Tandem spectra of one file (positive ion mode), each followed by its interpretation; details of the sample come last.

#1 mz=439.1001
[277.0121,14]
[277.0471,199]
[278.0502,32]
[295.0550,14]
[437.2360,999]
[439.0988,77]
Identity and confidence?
Composition C21H20NaO9+; not identified further. Much of the strong signal is not assigned to this ion. tR 3.5 min.

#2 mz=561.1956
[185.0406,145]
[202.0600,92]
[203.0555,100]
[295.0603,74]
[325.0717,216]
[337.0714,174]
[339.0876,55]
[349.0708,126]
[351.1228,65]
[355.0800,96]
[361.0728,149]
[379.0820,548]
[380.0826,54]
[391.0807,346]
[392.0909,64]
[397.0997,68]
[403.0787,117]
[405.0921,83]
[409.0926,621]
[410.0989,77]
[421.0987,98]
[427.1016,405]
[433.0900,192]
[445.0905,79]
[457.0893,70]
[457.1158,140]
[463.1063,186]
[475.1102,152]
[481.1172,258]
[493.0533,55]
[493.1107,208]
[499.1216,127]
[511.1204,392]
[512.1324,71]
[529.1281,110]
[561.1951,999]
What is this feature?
Composition C26H34NaO12+; not identified further. A better scan would help confirm this. tR 3.6 min.

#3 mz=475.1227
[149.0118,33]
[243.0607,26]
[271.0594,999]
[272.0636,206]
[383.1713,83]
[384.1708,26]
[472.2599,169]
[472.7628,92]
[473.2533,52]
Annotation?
Tentatively Apigenin 7-O-(6''-O-acetylglucoside), CC(=O)OCC1OC(Oc2cc(O)c3c(=O)cc(-c4ccc(O)cc4)oc3c2)C(O)C(O)C1O or a related isomer (C23H22O11, [M+H]+). tR 4.3 min.
Assigned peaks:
- 271.0594 C15H11O5+

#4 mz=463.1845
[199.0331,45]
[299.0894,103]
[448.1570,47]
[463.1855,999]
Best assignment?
Tentatively Diferuloyl putrescine, COc1cc(C=CC(=O)NCCCCNC(=O)C=Cc2ccc(O)c(OC)c2)ccc1O (C24H28N2O6, [M+Na]+). Class: Cinnamic acids and derivatives. This ion alone may not settle the call. tR 4.5 min.
Assigned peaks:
- 463.1855 precursor
- 299.0894 C15H16NaO5+
- 199.0331 C5H8N2NaO5+

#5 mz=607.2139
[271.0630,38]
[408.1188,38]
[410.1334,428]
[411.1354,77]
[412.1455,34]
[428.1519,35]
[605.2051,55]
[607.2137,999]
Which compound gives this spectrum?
Likely formula C31H36O11 ([M+Na]+, ion C31H36NaO11+). A better scan would help confirm this. tR 4.9 min.
Assigned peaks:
- 607.2137 precursor
- 410.1334 C21H23NaO7+•
Ranked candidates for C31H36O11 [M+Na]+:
- 0.20 buddlenol B, COc1cc(C(O)C(CO)Oc2c(OC)cc(C3Oc4c(OC)cc(C=CCO)cc4C3CO)cc2OC)ccc1O
- 0.19 Hedyotol C, COc1cc(C(O)C(CO)Oc2c(OC)cc(C3OCC4C(c5ccc(O)c(OC)c5)OCC34)cc2OC)ccc1O
- 0.61 other

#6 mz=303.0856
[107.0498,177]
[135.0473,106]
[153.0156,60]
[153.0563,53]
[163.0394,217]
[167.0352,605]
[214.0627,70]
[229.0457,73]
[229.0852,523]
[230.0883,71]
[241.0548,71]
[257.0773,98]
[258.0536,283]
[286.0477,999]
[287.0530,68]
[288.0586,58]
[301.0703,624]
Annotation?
Ion formula probably C16H15O6+. tR 5.0 min.

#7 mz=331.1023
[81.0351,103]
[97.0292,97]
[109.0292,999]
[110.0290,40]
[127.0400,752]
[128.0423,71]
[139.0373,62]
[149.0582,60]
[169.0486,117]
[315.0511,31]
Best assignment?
Precursor loses C6H10O5 to 169.0486. Small ions: 109.0292 C6H5O2+, 97.0292 C5H5O2+. tR 5.4 min.

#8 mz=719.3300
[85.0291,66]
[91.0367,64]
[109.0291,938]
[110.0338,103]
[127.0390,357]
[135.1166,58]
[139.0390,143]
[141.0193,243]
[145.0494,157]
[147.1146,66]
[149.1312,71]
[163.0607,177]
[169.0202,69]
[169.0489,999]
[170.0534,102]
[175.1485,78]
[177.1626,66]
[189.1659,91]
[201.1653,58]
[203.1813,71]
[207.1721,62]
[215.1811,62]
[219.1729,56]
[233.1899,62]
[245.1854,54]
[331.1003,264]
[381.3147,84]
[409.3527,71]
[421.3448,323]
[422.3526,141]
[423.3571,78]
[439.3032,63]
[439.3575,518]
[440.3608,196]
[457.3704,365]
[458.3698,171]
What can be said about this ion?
Small ions: 139.0390 C7H7O3+, 135.1166 C10H15+, 127.0390 C6H7O3+, 109.0291 C6H5O2+, 85.0291 C4H5O2+. tR 5.4 min.

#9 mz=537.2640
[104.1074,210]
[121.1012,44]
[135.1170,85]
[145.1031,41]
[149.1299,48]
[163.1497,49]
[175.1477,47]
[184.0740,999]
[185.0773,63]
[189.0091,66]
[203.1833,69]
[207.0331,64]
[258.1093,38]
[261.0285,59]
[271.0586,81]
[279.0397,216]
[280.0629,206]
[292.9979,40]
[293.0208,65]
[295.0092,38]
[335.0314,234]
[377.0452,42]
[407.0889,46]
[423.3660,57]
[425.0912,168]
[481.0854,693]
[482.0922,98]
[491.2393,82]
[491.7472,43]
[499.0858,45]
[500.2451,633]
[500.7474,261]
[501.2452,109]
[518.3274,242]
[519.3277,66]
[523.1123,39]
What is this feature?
Small ions: 135.1170 C10H15+, 104.1074 C5H14NO+. Possible markers: 104.1074 (choline). tR 5.8 min.

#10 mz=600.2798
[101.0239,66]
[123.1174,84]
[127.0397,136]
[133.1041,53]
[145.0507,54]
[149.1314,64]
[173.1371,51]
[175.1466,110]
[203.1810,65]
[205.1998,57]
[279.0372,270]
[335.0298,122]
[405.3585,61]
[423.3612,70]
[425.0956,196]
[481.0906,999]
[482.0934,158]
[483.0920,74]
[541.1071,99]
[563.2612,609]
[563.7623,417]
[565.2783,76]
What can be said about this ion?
Small ions: 127.0397 C6H7O3+, 123.1174 C9H15+, 101.0239 C4H5O3+. tR 6.1 min.

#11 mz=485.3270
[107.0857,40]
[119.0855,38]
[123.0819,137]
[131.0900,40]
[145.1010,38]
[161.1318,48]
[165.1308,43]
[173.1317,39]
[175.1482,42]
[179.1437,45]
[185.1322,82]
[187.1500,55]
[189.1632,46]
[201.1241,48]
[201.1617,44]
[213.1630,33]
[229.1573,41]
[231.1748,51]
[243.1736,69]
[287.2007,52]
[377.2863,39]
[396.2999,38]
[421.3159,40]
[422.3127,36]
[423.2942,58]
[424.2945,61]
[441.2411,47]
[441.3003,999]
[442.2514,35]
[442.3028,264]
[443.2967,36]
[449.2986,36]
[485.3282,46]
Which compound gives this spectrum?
Composition C30H45O5+; not identified further. A better scan would help confirm this. tR 6.1 min.
Assigned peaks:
- 485.3282 precursor
- 441.3003 C28H41O4+ (C2H4O lost)
- 287.2007 C19H27O2+
- 243.1736 C17H23O+
- 231.1748 C16H23O+
- 189.1632 C14H21+
- 185.1322 C14H17+
- 179.1437 C12H19O+
- 175.1482 C13H19+
- 161.1318 C12H17+
- 107.0857 C8H11+

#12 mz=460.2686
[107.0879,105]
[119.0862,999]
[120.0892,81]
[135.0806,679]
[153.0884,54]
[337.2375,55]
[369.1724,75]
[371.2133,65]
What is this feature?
Small ions: 135.0806 C9H11O+, 119.0862 C9H11+. tR 6.3 min.

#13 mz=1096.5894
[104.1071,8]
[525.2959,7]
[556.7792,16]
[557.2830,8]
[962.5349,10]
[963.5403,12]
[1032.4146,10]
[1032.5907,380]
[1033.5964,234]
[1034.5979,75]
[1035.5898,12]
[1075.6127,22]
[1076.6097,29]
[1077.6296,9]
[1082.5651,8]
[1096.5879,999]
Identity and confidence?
Tentatively CCC(C)C1N=C(O)C(CC(C)C)N=C(O)C(CC[S+](C)[O-])N=C(O)C(C(C)CC)N=C(O)C(C(C)C)N=C(O)C(Cc2ccccc2)N=C(O)C(Cc2ccccc2)N=C(O)C2CCCN2C(=O)C2CCCN2C1=O or a related isomer (C56H83N9O10S, [M+Na]+). Class: Carboxylic acids and derivatives. tR 6.5 min.
Ranked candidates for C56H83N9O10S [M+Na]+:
- 0.26 CCC(C)C1N=C(O)C(CC(C)C)N=C(O)C(CC[S+](C)[O-])N=C(O)C(C(C)CC)N=C(O)C(C(C)C)N=C(O)C(Cc2ccccc2)N=C(O)C(Cc2ccccc2)N=C(O)C2CCCN2C(=O)C2CCCN2C1=O
- 0.14 Cyclolinopeptide C, CCC(C)C1NC(=O)C(CC[S+](C)[O-])NC(=O)C(C(C)CC)NC(=O)C(C(C)C)NC(=O)C(Cc2ccccc2)NC(=O)C(Cc2ccccc2)NC(=O)C2CCCN2C(=O)C2CCCN2C(=O)C(C(C)CC)NC1=O
- 0.60 other

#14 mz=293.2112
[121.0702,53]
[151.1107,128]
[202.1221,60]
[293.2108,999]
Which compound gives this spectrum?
Composition C18H29O3+; not identified further. A better scan would help confirm this. tR 6.8 min.

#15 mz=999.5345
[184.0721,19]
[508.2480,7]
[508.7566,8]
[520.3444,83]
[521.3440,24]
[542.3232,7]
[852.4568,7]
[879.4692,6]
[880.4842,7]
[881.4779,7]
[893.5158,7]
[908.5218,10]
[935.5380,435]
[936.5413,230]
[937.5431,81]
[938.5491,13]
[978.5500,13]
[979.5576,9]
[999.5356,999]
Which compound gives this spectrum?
Ion formula probably C51H76N8NaO9S+. tR 6.8 min.
Assigned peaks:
- 999.5356 precursor
- 184.0721 C7H10N3O3+
Ranked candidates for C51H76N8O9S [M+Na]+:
- 0.11 CCC(C)C1N=C(O)C(Cc2ccccc2)N=C(O)C(CC(C)C)N=C(O)C2CCCN2C(=O)C(Cc2ccccc2)N=C(O)C(C(C)C)N=C(O)C(CC(C)C)N=C(O)C(CC[S+](C)[O-])N=C1O
- 0.89 other

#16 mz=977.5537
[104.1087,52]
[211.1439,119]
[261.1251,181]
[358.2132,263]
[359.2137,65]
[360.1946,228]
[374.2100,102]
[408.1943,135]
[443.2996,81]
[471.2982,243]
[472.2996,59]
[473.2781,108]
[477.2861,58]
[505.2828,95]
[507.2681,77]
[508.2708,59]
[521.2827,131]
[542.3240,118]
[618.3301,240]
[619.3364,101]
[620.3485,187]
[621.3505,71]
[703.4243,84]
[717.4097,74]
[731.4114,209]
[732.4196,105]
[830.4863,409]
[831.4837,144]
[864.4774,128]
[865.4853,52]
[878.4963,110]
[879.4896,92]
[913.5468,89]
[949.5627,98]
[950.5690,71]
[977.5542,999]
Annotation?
Tentatively Cyclolinopeptide E, CCC(C)C1NC(=O)C(Cc2ccccc2)NC(=O)C(C(C)CC)NC(=O)C2CCCN2C(=O)C(Cc2ccccc2)NC(=O)C(C(C)C)NC(=O)C(C(C)CC)NC(=O)C(CC[S+](C)[O-])NC1=O or a related isomer (C51H76N8O9S, [M+H]+). tR 6.8 min.
Assigned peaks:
- 977.5542 precursor
- 949.5627 C50H77N8O8S+ (CO lost)
- 879.4896 C46H69N7O8S+•
- 865.4853 C49H65N6O8+
- 864.4774 C50H66N5O6S+
- 211.1439 C11H19N2O2+
Ranked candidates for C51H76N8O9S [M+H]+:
- 0.30 CCC(C)C1N=C(O)C(Cc2ccccc2)N=C(O)C(CC(C)C)N=C(O)C2CCCN2C(=O)C(Cc2ccccc2)N=C(O)C(C(C)C)N=C(O)C(CC(C)C)N=C(O)C(CC[S+](C)[O-])N=C1O
- 0.10 Cyclolinopeptide E, CCC(C)C1NC(=O)C(Cc2ccccc2)NC(=O)C(C(C)CC)NC(=O)C2CCCN2C(=O)C(Cc2ccccc2)NC(=O)C(C(C)C)NC(=O)C(C(C)CC)NC(=O)C(CC[S+](C)[O-])NC1=O
- 0.60 other

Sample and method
Source given for the study: food metagenome
Instrument: maXis
Study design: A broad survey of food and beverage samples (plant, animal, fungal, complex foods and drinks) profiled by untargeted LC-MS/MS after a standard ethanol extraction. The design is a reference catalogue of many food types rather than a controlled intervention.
This injection: material: Grain_mixtures_zoo_foods_other_plant; extract: ethanol-water (19:1); food category: food_source_complex; setting: solid material, frozen; method: C18 reverse phase UHPLC, ESI positive, Bruker maXis impact HD
Dataset: GFOP - Food - Beverage - Data set 1
